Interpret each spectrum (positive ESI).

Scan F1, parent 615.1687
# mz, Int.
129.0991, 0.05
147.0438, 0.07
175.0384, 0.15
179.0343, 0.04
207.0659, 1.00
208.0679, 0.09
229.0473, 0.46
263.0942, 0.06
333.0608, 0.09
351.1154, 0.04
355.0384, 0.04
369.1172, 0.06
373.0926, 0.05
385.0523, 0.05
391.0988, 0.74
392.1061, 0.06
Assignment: Tentatively Disinapoyl Hexoside, COc1cc(C=CC(=O)OC2OC(CO)C(O)C(O)C2OC(=O)C=Cc2cc(OC)c(O)c(OC)c2)cc(OC)c1O or a related isomer (C28H32O14, [M+Na]+). (p = 0.66). Eluted at 4.5 min.
Possible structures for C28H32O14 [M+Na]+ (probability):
  Disinapoyl Hexoside, COc1cc(C=CC(=O)OC2OC(CO)C(O)C(O)C2OC(=O)C=Cc2cc(OC)c(O)c(OC)c2)cc(OC)c1O, p=0.66
  COc1cc(C=CC(=O)OC2OC(CO)C(O)C(OC(=O)C=Cc3cc(OC)c(O)c(OC)c3)C2O)cc(OC)c1O, p=0.13
  COc1cc(C=CC(=O)OCC2OC(OC(=O)C=Cc3cc(OC)c(O)c(OC)c3)C(O)C(O)C2O)cc(OC)c1O, p=0.04
  something else, p=0.17

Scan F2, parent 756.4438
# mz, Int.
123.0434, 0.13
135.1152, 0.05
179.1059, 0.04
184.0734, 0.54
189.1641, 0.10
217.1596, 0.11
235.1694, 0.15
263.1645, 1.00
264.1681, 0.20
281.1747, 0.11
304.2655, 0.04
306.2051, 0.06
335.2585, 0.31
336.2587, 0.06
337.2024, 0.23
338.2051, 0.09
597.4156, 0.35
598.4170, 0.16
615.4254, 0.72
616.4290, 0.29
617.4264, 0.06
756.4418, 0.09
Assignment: Precursor loses C2H8NO4P to 615.4254. Tentative formulas, best first: C41H62N3O10+ (score 0.15, explains 91%). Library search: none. Eluted at 7.6 min.

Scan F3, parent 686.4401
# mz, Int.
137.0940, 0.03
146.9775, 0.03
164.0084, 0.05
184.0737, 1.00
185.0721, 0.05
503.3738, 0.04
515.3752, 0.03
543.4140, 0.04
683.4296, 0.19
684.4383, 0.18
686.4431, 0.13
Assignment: Ion formula probably C36H65NO9P+. Likely class: Glycerophospholipids. (p = 0.72). Eluted at 7.8 min.

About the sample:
Source given for the study: food metagenome
Instrument: maXis
Preparation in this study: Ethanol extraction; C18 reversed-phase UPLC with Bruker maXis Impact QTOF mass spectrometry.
Method: C18 RP-UPLC, Bruker maXis Impact QTOF
Material: food
Extract: ethanol
Data set: ONR - Human Diet - QTOF
Keywords: food
Repository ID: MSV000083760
